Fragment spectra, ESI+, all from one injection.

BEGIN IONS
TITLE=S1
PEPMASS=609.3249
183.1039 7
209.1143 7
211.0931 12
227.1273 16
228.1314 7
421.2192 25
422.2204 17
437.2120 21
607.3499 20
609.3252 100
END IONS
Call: Ion formula probably C30H50NaO11+. This ion alone may not settle the call. Eluted at 5.6 min.

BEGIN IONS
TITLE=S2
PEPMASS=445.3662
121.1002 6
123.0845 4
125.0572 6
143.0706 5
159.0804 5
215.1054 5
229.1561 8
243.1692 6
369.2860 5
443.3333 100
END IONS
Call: Ion formula probably C29H49O3+. This scan alone may not settle the call. Much of the strong signal is not assigned to this ion. Eluted at 6.5 min.

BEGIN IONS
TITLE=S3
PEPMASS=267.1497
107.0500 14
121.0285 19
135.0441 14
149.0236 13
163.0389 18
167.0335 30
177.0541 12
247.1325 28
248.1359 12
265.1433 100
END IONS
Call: Reads as calcium adduct ion (CaC13H25NO2+). Eluted at 5.7 min.

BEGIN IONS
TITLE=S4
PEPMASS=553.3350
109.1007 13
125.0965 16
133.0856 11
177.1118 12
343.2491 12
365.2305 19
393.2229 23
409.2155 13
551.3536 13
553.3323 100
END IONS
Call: Ion formula probably C28H50NaO9+. Eluted at 6.3 min.
Peak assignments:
- 553.3323 = precursor
- 393.2229 = C20H34NaO6+
- 343.2491 = C19H35O5+
- 125.0965 = C8H13O+
- 109.1007 = C8H13+

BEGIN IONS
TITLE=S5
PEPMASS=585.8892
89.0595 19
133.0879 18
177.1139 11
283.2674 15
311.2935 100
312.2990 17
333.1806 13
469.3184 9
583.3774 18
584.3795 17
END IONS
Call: Fragments with one fitting formula: 89.0595 C4H9O2+. Often a marker: 89.0595 (polyethylene glycol unit); isomers are possible. Eluted at 7.4 min.

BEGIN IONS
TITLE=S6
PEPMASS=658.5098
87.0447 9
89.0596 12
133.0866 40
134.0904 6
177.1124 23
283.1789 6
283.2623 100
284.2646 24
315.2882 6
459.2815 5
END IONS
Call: [M+NH4]+ of C33H68O11; a weak lead is C13-Alcohol-10-ethoxylate, CCCCCCCCCCCCCOCCOCCOCCOCCOCCOCCOCCOCCOCCOCCO or something close to it. Class: Organooxygen compounds. Eluted at 6.6 min.
Peak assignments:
- 459.2815 = C20H43O11+
- 315.2882 = C19H39O3+
- 89.0596 = C4H9O2+
- 87.0447 = C4H7O2+
Chance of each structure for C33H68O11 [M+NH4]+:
- C13-Alcohol-10-ethoxylate, CCCCCCCCCCCCCOCCOCCOCCOCCOCCOCCOCCOCCOCCOCCO: 0.36
- CC(C)CCCCCCCCCCOCCOCCOCCOCCOCCOCCOCCOCCOCCOCCO: 0.05
- CCCCCCCCCCCC(C)OCCOCCOCCOCCOCCOCCOCCOCCOCCOCCO: 0.04
- other: 0.55

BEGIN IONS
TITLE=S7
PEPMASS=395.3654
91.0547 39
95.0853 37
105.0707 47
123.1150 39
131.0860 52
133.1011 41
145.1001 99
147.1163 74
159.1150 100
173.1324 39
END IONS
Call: Ion formula probably C29H47+. Eluted at 7.0 min.
Peak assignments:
- 173.1324 = C13H17+
- 147.1163 = C11H15+
- 131.0860 = C10H11+
- 105.0707 = C8H9+
- 95.0853 = C7H11+
- 91.0547 = C7H7+
Chance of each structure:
- Ikshusterol, CCC(CCC(C)C1CCC2C3C(O)C=C4CC(O)CCC4(C)C3CCC12C)C(C)C as [M+H-2H2O]+: 0.19
- Stigmast-4-ene-3,6-diol, CCC(CCC(C)C1CCC2C3CC(O)C4=CC(O)CCC4(C)C3CCC12C)C(C)C as [M+H-2H2O]+: 0.04
- CCC(CCC(C)C1CCC2C3C=CC4=CC=CCC4(C)C3CCC12C)C(C)C as [M+H]+: 0.04
- other: 0.73

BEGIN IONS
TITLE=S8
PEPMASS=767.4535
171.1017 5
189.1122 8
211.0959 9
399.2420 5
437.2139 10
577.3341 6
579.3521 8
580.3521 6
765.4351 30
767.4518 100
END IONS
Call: Ion formula probably C39H68NaO13+. This ion alone may not settle the call. Eluted at 5.6 min.
Peak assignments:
- 767.4518 = precursor
- 577.3341 = C30H50NaO9+
- 437.2139 = C21H34NaO8+
- 211.0959 = C11H15O4+
- 189.1122 = C9H17O4+
- 171.1017 = C9H15O3+

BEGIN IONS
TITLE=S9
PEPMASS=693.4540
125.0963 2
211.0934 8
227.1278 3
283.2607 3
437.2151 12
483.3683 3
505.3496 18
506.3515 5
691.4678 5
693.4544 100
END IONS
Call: Ion formula probably C37H66NaO10+. Eluted at 8.1 min.
Peak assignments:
- 693.4544 = precursor
- 437.2151 = C21H34NaO8+
- 227.1278 = C12H19O4+
- 211.0934 = C9H16NaO4+
- 125.0963 = C8H13O+

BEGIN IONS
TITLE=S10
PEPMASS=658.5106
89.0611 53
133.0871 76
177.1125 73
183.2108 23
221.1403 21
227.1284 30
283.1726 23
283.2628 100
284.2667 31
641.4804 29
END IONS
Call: Ion formula probably C33H72NO11+. Eluted at 6.5 min.

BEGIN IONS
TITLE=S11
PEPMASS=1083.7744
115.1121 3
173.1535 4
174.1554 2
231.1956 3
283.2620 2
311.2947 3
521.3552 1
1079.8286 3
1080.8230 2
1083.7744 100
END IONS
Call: Fragments with one fitting formula: 115.1121 C7H15O+. Eluted at 8.2 min.

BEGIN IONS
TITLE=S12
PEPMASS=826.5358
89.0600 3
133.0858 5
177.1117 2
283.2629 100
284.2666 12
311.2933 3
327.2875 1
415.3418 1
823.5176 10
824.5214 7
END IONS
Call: A weak lead: PC 40:9;O, C48H78NO9P, [M+H-H2O]+. This scan alone may not settle the call. Eluted at 7.4 min.

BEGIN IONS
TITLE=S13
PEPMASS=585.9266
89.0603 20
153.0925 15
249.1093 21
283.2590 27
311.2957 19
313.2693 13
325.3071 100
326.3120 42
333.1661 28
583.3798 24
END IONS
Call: Fragments with one fitting formula: 89.0603 C4H9O2+. Often a marker: 89.0603 (polyethylene glycol unit); isomers are possible. Eluted at 8.1 min.

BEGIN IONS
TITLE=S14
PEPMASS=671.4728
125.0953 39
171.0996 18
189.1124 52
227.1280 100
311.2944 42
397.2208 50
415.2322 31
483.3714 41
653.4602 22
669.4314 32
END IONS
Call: Ion formula probably C37H67O10+. Eluted at 8.2 min.
Peak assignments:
- 653.4602 = C37H65O9+ (loss of H2O)
- 415.2322 = C21H35O8+
- 397.2208 = C21H33O7+
- 227.1280 = C12H19O4+
- 189.1124 = C9H17O4+
- 125.0953 = C8H13O+

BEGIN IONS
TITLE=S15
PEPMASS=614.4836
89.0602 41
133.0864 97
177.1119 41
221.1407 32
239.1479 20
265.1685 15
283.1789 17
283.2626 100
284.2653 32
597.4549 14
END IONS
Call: Ion formula probably C31H68NO10+. Eluted at 6.6 min.
Peak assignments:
- 597.4549 = C31H65O10+ (loss of NH3)
- 283.1789 = C15H25NO4+•
- 265.1685 = C15H23NO3+•
- 239.1479 = C10H23O6+
- 221.1407 = C13H19NO2+•
- 89.0602 = C4H9O2+

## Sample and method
Species: Homo sapiens
Instrument: maXis
Run details: side: Right; extract: methanol 100%; material: face skin swab; time: lab visit; clinical group: transplant recipients, chronic illness; treatment: immunosuppressant therapy after organ transplant; method: reverse phase C18, ESI positive, maXis Impact HD
Data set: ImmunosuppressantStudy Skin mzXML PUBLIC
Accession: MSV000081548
